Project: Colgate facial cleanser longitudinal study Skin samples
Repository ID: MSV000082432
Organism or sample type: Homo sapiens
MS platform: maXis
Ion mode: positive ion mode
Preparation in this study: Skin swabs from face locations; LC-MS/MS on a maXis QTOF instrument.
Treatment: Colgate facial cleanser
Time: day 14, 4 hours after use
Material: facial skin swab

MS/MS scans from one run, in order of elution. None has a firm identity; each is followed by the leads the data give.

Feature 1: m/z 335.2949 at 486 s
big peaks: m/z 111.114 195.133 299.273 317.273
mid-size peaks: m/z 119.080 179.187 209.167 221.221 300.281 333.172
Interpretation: Neutral losses: 2 H2O to 299.273. By mass alone: 119.080 C4H11N2O2+. No confident formula. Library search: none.

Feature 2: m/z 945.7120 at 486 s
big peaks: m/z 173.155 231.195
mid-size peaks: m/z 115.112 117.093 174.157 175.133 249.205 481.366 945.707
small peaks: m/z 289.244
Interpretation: Tentative composition C49H101O16+.
Peak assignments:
- 115.112 C7H15O+
- 173.155 C10H21O2+
- 175.133 C9H19O3+
- 231.195 C13H27O3+
- 249.205 C13H29O4+
- 481.366 C32H49O3+
- 945.707 precursor
Structure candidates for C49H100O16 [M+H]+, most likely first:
- CCCCOC(C)COC(C)COC(C)COC(C)COC(C)COC(C)COC(C)COC(C)COC(C)COC(C)COC(C)COC(C)COC(C)COC(C)COC(C)CO: 0.11
- CCCCOCC(C)OCC(C)OCC(C)OCC(C)OCC(C)OCC(C)OCC(C)OCC(C)OCC(C)OCC(C)OCC(C)OCC(C)OCC(C)OCC(C)OCC(C)O (in silico): 0.07
- CC(C)COC(C)COC(C)COC(C)COC(C)COC(C)COC(C)COC(C)COC(C)COC(C)COC(C)COC(C)COC(C)COC(C)COC(C)COC(C)CO: 0.06
- not listed: 0.76

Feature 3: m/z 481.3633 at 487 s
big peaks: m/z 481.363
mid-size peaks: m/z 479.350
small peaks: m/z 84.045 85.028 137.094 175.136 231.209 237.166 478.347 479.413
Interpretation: By mass alone: 84.045 C4H6NO+. Commonly read as 84.045 (glutamate or glutamine fragment), though other structures fit. No confident formula. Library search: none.

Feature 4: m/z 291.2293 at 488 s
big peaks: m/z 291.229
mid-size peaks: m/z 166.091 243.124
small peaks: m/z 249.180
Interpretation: Ion formula C17H32NaO2+; adduct and structure open. This ion alone may not settle the call.

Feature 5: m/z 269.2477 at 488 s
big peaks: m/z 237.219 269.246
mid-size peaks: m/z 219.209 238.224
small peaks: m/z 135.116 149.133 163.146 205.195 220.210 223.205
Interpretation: Tentatively the lipid FA 16:1 methyl ester (C17H32O2, [M+H]+).
Peak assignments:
- 135.116 C10H15+
- 205.195 C15H25+ loss of C2H8O2
- 219.209 C16H27+ loss of CH6O2
- 223.205 C15H27O+ loss of C2H6O
- 237.219 C16H29O+ loss of CH4O
- 269.246 precursor

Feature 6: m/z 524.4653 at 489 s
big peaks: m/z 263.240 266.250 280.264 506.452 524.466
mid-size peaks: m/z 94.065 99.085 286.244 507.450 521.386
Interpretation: Tentatively the lipid Cer 32:2;O3 (C32H61NO4, [M+H]+).

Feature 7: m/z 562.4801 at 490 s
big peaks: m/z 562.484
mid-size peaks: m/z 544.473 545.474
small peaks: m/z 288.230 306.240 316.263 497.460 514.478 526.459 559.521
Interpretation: Tentative composition C35H64NO4+. A better scan would help confirm this.
Peak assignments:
- 316.263 C21H34NO+
- 526.459 C35H60NO2+ loss of 2 H2O
- 544.473 C35H62NO3+ loss of H2O
- 562.484 precursor

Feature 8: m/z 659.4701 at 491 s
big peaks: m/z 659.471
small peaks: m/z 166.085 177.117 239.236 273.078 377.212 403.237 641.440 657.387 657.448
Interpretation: Tentative composition C34H68NaO10+. This ion alone may not settle the call.

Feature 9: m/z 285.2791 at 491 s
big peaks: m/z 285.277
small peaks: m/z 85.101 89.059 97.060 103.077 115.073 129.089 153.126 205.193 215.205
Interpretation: Tentative composition C18H37O2+.

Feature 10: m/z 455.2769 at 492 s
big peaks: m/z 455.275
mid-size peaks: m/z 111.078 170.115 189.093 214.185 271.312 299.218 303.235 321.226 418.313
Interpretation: Tentative composition C26H40NaO5+. This ion alone may not settle the call. Some main peaks are unassigned, so the spectrum may be mixed.

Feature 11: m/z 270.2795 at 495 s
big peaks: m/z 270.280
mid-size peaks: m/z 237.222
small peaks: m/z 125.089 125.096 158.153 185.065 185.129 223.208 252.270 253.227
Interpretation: Tentative composition C17H36NO+. A better scan would help confirm this.

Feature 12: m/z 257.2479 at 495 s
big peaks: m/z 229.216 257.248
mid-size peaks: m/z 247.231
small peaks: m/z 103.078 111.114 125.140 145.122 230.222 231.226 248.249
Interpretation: Tentatively Ethyl myristate, CCCCCCCCCCCCCC(=O)OCC or a related isomer (C16H32O2, [M+H]+). Likely class: Fatty Acyls.
Peak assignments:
- 229.216 C14H29O2+ loss of C2H4
- 257.248 precursor
Structure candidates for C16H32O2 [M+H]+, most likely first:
- Ethyl myristate, CCCCCCCCCCCCCC(=O)OCC: 0.68
- not listed: 0.32

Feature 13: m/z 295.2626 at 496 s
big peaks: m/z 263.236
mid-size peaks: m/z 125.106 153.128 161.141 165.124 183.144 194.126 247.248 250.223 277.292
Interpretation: Ion C19H35O2+, likely [M+H]+ of C19H34O2; structure open. Some main peaks are unassigned, so the spectrum may be mixed.

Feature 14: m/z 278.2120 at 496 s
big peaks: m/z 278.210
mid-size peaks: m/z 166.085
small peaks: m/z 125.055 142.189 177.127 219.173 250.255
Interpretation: Tentative composition C17H28NO2+.

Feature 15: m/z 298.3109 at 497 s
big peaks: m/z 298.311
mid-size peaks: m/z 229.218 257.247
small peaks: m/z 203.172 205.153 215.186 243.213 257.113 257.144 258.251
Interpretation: Tentative composition C19H40NO+.

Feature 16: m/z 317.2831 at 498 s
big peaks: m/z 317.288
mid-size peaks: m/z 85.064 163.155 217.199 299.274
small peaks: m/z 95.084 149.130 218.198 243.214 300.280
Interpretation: Neutral losses: H2O to 299.274. No confident formula. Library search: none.

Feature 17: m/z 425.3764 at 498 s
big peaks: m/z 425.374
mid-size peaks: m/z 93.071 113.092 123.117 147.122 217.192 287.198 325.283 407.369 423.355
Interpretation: Neutral losses: H2O to 407.369. By mass alone: 123.117 C9H15+, 93.071 C7H9+. No confident formula. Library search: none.

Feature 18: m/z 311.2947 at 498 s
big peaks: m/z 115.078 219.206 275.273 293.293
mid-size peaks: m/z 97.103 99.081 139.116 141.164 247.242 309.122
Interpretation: Tentative composition C20H39O2+. Some main peaks are unassigned, so the spectrum may be mixed.

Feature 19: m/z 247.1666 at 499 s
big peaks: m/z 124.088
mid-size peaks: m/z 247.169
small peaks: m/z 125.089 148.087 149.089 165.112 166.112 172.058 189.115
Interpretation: Ion formula C12H19N6+; adduct and structure open. A better scan would help confirm this.

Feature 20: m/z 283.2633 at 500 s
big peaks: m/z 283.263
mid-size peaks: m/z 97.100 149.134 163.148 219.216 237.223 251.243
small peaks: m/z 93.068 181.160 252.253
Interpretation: Probably FA 16:1 ethyl ester, C18H34O2, as [M+H]+.

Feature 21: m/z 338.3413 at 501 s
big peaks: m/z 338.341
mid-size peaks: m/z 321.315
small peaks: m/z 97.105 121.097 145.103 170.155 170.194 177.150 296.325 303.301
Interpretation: Tentatively the lipid FA 22:1 amide (C22H43NO, [M+H]+).

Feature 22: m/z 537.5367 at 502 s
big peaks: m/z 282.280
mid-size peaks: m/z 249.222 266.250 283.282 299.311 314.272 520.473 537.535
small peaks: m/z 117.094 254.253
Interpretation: Tentative composition C34H69N2O2+.
Peak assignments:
- 249.222 C17H29O+
- 266.250 C17H32NO+
- 282.280 C18H36NO+
- 537.535 precursor
Structure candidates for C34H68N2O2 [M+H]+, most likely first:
- N-[2-(hexadecanoylamino)ethyl]hexadecanamide, CCCCCCCCCCCCCCCC(=O)NCCNC(=O)CCCCCCCCCCCCCCC: 0.38
- not listed: 0.62

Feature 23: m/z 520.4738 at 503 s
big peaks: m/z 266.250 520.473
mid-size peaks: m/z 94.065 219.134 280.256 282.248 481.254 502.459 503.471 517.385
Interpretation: Formula candidates: C33H62NO3+, score 0.30. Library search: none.

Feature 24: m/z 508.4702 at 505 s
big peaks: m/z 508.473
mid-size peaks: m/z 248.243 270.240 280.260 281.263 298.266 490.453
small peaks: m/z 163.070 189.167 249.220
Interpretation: Ion formula C32H62NO3+; adduct and structure open. A better scan would help confirm this.

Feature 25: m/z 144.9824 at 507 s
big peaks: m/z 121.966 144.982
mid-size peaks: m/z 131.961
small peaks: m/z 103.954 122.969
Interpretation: Likely inorganic or metal-containing ion.

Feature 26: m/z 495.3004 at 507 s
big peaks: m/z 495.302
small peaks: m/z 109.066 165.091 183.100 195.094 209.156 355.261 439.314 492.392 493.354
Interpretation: Ion formula C29H45NaO3P+; adduct and structure open. This ion alone may not settle the call.

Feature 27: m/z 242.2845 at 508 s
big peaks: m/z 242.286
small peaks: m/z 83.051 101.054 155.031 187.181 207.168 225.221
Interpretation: Tentative composition C16H36N+.

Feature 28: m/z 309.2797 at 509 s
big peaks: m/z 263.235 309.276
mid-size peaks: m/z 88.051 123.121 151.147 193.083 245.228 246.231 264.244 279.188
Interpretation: Ion C20H37O2+, likely [M+H]+ of C20H36O2; structure open.

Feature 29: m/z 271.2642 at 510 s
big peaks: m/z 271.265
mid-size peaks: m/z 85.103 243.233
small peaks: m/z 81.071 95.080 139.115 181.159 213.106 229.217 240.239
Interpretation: Tentatively Ethyl pentadecanoate, CCCCCCCCCCCCCCC(=O)OCC or a related isomer (C17H34O2, [M+H]+). Likely class: Fatty Acyls.
Peak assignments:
- 81.071 C6H9+
- 85.103 C6H13+
- 229.217 C14H29O2+ loss of C3H6
- 243.233 C15H31O2+ loss of C2H4
- 271.265 precursor
Structure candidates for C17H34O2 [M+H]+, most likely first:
- Ethyl pentadecanoate, CCCCCCCCCCCCCCC(=O)OCC: 0.60
- not listed: 0.40

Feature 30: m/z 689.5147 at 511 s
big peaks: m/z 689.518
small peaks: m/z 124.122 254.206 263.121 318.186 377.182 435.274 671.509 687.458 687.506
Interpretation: Tentative composition C36H74NaO10+. This ion alone may not settle the call.

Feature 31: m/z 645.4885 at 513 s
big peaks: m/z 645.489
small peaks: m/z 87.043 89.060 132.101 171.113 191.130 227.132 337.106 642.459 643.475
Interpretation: Tentative composition C34H70NaO9+. This ion alone may not settle the call.

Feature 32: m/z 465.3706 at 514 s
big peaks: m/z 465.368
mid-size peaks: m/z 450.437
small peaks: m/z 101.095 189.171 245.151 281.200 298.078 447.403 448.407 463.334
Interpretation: Tentative composition C30H50NaO2+. This ion alone may not settle the call.

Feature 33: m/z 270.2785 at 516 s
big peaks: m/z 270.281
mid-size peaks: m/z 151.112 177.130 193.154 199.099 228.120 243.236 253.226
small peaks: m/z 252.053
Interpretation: Tentative composition C17H36NO+. A better scan would help confirm this.

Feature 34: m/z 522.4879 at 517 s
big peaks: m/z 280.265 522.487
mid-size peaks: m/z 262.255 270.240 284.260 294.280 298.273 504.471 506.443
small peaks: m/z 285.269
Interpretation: Probably Cer 33:2;O2, C33H63NO3, as [M+H]+.
Peak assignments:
- 262.255 C18H32N+
- 280.265 C18H34NO+
- 284.260 C17H34NO2+
- 294.280 C19H36NO+
- 298.273 C18H36NO2+
- 522.487 precursor
